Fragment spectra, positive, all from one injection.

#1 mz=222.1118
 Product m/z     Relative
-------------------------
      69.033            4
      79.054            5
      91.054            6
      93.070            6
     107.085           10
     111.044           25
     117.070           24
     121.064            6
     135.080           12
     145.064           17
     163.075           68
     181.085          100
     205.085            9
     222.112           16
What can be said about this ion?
The ion is C12H16NO3+. This scan alone may not settle the call. Estimated probability 0.98. Retention 4.1 min.
Peak formulas, by exact mass: 69.033 C4H5O+; 79.054 C6H7+; 91.054 C7H7+; 93.070 C7H9+; 107.085 C8H11+; 111.044 C6H7O2+; 117.070 C9H9+; 121.064 C8H9O+; 135.080 C9H11O+; 145.064 C10H9O+; 163.075 C10H11O2+; 181.085 C10H13O3+; 205.085 C12H13O3+; 222.112 C12H16NO3+ precursor

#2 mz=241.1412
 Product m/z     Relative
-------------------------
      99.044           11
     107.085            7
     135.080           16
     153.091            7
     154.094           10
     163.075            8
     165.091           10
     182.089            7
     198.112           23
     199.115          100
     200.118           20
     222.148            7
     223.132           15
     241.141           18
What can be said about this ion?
Small ions: 165.091 C10H13O2+, 153.091 C9H13O2+, 135.080 C9H11O+. No formula scored well. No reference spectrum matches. Retention 4.2 min.

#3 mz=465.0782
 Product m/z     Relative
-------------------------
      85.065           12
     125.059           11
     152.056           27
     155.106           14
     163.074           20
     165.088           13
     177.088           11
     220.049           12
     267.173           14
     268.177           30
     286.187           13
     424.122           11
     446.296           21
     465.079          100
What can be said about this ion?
Small ions: 155.106 C9H15O2+, 125.059 C7H9O2+, 85.065 C5H9O+. No formula scored well. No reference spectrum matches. Retention 4.3 min.

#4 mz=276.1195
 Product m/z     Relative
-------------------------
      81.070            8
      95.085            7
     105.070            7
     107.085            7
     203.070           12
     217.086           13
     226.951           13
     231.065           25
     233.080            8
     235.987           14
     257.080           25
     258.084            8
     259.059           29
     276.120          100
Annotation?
Ion C13H19NNaO4+, likely [M+Na]+ of C13H19NO4; structure open. Another ion of the same compound would help confirm this. Estimated probability 0.80. Retention 4.3 min.
Peak formulas, by exact mass: 81.070 C6H9+; 95.085 C7H11+; 105.070 C8H9+; 107.085 C8H11+; 203.070 C12H11O3+; 217.086 C13H13O3+; 276.120 C13H19NNaO4+ precursor

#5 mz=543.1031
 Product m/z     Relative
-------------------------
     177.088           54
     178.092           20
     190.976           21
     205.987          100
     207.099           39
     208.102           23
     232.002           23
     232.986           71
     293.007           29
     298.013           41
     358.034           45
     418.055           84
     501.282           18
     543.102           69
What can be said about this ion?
No formula scored well. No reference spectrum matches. Retention 4.5 min.

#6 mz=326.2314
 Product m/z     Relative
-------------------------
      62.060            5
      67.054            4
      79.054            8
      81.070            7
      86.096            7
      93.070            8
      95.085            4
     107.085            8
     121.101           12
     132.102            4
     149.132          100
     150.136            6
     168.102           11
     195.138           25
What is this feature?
Ion C18H32NO4+, likely [M+H]+ of C18H31NO4; structure open. Estimated probability 0.86. Retention 4.5 min.
Peak formulas, by exact mass: 62.060 C2H8NO+; 79.054 C6H7+; 81.070 C6H9+; 86.096 C5H12N+; 93.070 C7H9+; 95.085 C7H11+; 107.085 C8H11+; 121.101 C9H13+; 149.132 C11H17+; 168.102 C9H14NO2+; 195.138 C12H19O2+
Candidates for C18H31NO4 [M+H]+, with the chance of each: N-<9,10-dihydrojasmonoyl>-(S)-isoleucine, CCCCCC1C(=O)CCC1CC(=O)NC(C(=O)O)C(C)CC 0.19; none of these 0.81

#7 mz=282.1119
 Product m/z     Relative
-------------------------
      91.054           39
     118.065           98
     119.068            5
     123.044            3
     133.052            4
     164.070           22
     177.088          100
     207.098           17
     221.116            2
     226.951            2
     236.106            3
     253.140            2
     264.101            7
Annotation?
Ion C17H16NO3+, likely [M+H]+ of C17H15NO3; structure open. Estimated probability 0.97. Retention 4.5 min.
Peak formulas, by exact mass: 91.054 C7H7+; 118.065 C8H8N+; 164.070 C9H10NO2+; 264.101 C17H14NO2+
Candidates for C17H15NO3 [M+H]+, with the chance of each: O=C(Cc1ccccc1)NC(=Cc1ccccc1)C(=O)O (in silico) 0.17; none of these 0.83

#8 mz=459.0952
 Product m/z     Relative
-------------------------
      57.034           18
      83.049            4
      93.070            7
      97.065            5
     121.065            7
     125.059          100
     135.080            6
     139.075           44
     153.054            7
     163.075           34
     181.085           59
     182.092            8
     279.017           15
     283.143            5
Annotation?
Small ions: 153.054 C8H9O3+, 139.075 C8H11O2+, 135.080 C9H11O+, 125.059 C7H9O2+, 121.065 C8H9O+, 97.065 C6H9O+, 93.070 C7H9+, 57.034 C3H5O+. Ranked ion formulas (unconfirmed): C20H19N4O7S+, score 0.25. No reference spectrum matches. Retention 4.6 min.

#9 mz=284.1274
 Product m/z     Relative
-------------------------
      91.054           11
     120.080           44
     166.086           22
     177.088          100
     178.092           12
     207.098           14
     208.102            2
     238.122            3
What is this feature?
The ion is C17H18NO3+. Much of the strong signal is not assigned to this ion. Retention 4.6 min.

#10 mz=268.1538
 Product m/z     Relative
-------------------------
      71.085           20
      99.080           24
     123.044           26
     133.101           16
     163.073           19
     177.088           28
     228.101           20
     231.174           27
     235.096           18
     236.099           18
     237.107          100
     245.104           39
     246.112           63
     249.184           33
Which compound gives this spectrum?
Tentative composition C14H22NO4+. Much of the strong signal is not assigned to this ion. Retention 4.6 min.

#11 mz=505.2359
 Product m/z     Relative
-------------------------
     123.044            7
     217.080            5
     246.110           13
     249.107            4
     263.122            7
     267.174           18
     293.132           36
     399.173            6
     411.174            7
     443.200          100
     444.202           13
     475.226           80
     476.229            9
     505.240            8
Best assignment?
Precursor loses CH2O to 475.226. Small ions: 123.044 C7H7O2+. No formula scored well. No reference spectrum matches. Retention 4.8 min.

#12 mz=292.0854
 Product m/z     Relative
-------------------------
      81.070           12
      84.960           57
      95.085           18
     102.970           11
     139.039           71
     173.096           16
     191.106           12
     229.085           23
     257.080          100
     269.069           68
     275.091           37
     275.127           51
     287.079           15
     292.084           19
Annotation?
Tentative composition C12H20ClNO3P+. Retention 4.9 min.

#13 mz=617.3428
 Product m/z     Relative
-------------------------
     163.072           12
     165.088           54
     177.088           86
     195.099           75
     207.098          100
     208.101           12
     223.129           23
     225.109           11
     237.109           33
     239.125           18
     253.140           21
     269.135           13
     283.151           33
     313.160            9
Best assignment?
No formula scored well. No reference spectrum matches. Retention 5.0 min.

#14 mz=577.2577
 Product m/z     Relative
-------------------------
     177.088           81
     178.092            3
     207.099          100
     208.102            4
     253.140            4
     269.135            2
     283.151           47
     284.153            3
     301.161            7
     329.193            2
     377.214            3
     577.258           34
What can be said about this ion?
No formula scored well. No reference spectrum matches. Retention 5.1 min.

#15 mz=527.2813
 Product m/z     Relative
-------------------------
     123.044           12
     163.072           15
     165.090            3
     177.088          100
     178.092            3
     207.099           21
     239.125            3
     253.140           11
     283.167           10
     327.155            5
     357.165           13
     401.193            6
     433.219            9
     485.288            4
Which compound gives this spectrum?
Tentative composition C25H44NaO10+. Another ion of the same compound would help confirm this. Estimated probability 0.79. Retention 5.1 min.
Peak formulas, by exact mass: 123.044 C7H7O2+; 163.072 C8H12NaO2+; 177.088 C9H14NaO2+; 207.099 C10H16NaO3+; 253.140 C12H22NaO4+

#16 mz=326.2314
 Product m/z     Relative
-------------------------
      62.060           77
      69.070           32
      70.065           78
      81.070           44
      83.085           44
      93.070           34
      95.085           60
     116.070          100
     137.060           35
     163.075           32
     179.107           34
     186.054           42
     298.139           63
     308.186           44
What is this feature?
Tentative composition C18H32NO4+. Estimated probability 0.84. Retention 5.2 min.
Peak formulas, by exact mass: 62.060 C2H8NO+; 69.070 C5H9+; 70.065 C4H8N+; 81.070 C6H9+; 83.085 C6H11+; 93.070 C7H9+; 95.085 C7H11+; 116.070 C5H10NO2+; 137.060 C8H9O2+; 163.075 C10H11O2+; 179.107 C11H15O2+

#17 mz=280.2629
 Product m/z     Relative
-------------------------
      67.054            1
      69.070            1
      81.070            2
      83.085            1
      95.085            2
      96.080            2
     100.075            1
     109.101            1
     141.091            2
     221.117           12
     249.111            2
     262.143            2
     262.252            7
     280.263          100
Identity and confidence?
Tentative composition C18H34NO+. Retention 5.2 min.

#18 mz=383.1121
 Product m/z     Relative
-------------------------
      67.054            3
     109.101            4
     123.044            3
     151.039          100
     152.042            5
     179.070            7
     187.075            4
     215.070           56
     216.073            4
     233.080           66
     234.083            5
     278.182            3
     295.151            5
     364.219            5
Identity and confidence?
Tentatively mitorubrin, CC=CC1=CC2=CC(=O)C(C)(OC(=O)c3c(C)cc(O)cc3O)C(=O)C2=CO1 (C21H18O7, [M+H]+). Estimated probability 0.55. Retention 5.5 min.
Peak formulas, by exact mass: 151.039 C8H7O3+; 179.070 C10H11O3+; 215.070 C13H11O3+; 233.080 C13H13O4+
Candidates, with the chance of each: mitorubrin, CC=CC1=CC2=CC(=O)C(C)(OC(=O)c3c(C)cc(O)cc3O)C(=O)C2=CO1 as [M+H]+ 0.55; Purpurquinone C, CC=CC1=CC2=CC(=O)C(C)(OC(=O)c3c(C)cc(O)cc3O)C(=O)C2(O)CO1 as [M+H-H2O]+ 0.03; Talaraculone F, Cc1cc(O)cc(O)c1C(=O)OC1C2=COC(C=CCO)=CC2=CC(=O)C1(C)O as [M+H-H2O]+ 0.03; none of these 0.39

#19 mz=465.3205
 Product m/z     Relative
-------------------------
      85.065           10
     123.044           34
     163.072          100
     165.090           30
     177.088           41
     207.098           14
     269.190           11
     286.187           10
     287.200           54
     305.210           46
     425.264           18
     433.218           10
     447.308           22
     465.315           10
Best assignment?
Ion C27H45O6+, likely [M+H]+ of C27H44O6; structure open. This scan alone may not settle the call. Estimated probability 0.76. Retention 5.6 min.
Peak formulas, by exact mass: 85.065 C5H9O+; 123.044 C7H7O2+; 165.090 C10H13O2+; 287.200 C19H27O2+; 305.210 C19H29O3+; 447.308 C27H43O5+; 465.315 C27H45O6+ precursor

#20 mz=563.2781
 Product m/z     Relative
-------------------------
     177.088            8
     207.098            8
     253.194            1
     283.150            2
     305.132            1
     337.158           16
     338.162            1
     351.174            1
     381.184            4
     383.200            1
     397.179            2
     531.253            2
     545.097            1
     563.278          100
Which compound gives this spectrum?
Precursor loses CH4O to 531.253. No formula scored well. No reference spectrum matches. Retention 5.6 min.

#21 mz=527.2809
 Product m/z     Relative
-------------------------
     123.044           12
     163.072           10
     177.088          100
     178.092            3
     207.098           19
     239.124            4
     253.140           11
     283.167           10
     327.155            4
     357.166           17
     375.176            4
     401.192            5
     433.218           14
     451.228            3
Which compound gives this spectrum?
Small ions: 123.044 C7H7O2+. No formula scored well. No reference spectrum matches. Retention 5.7 min.

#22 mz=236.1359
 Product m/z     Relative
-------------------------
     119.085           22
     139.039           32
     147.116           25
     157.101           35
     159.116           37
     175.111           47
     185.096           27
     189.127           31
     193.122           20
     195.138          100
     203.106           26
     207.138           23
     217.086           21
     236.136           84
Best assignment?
Tentative composition C14H19O3+. What was isolated is the M+1 isotope of that ion. Estimated probability 0.82. Retention 5.9 min.

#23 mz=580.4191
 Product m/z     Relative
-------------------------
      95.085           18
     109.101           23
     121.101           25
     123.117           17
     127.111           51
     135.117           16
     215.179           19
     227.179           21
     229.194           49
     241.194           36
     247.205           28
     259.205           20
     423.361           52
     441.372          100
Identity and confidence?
Tentative composition C33H58NO7+. Estimated probability 0.63. Retention 6.1 min.
Peak formulas, by exact mass: 95.085 C7H11+; 109.101 C8H13+; 121.101 C9H13+; 123.117 C9H15+; 127.111 C8H15O+; 135.117 C10H15+; 215.179 C16H23+; 227.179 C17H23+; 229.194 C17H25+; 241.194 C18H25+; 247.205 C17H27O+; 259.205 C18H27O+; 423.361 C30H47O+; 441.372 C30H49O2+

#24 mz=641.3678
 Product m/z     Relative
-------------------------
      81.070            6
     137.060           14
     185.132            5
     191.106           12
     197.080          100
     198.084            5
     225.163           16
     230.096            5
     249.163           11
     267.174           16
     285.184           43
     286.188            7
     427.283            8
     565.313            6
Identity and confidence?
Small ions: 137.060 C8H9O2+, 81.070 C6H9+. Ranked ion formulas (unconfirmed): C38H49N4O5+, score 0.13. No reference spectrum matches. Retention 6.4 min.

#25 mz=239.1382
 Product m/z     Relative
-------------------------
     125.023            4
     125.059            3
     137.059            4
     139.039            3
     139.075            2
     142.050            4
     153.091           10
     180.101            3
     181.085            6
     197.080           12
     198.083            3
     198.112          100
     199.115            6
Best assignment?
Tentative composition C12H19N2O3+. Estimated probability 0.87. Retention 6.5 min.
Peak formulas, by exact mass: 125.023 C6H5O3+; 137.059 C8H9O2+; 142.050 C6H8NO3+; 153.091 C9H13O2+; 181.085 C10H13O3+; 198.112 C10H16NO3+

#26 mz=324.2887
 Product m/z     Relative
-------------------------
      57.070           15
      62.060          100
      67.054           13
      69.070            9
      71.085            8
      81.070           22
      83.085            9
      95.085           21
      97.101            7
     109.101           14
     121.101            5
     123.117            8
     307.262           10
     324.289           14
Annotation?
A weak lead: NAE 18:2, C20H37NO2, [M+H]+. Estimated probability 0.68. Retention 7.1 min.
Peak formulas, by exact mass: 57.070 C4H9+; 62.060 C2H8NO+; 67.054 C5H7+; 69.070 C5H9+; 71.085 C5H11+; 81.070 C6H9+; 83.085 C6H11+; 95.085 C7H11+; 97.101 C7H13+; 109.101 C8H13+; 121.101 C9H13+; 123.117 C9H15+; 307.262 C20H35O2+; 324.289 C20H38NO2+ precursor

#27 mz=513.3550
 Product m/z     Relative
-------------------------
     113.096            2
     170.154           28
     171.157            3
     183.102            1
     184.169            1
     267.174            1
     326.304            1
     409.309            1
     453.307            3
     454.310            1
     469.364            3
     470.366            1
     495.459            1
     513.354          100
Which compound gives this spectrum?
Small ions: 170.154 C10H20NO+, 113.096 C7H13O+. No formula scored well. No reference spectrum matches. Retention 7.1 min.

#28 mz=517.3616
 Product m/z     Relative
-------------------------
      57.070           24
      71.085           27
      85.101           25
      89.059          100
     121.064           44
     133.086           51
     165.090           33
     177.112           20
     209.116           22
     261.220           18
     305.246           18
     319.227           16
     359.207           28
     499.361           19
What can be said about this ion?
Small ions: 133.086 C6H13O3+, 121.064 C8H9O+, 89.059 C4H9O2+, 85.101 C6H13+, 71.085 C5H11+, 57.070 C4H9+. No formula scored well. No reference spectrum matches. Retention 7.4 min.

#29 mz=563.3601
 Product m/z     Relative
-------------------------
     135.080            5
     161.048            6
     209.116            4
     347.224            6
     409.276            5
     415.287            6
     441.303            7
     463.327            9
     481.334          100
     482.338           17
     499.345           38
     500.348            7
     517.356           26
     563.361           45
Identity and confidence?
Precursor loses CH2O2 to 517.356, CH2O2 + H2O to 499.345. Ranked ion formulas (unconfirmed): C30H51N4O4S+, score 0.12. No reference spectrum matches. Retention 7.4 min.

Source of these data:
Species: Alternaria
Instrument: Q Exactive
Sample: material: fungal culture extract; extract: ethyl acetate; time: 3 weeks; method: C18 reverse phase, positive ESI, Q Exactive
Data set: Chemical and Genetic Fungal Diversity
Accession: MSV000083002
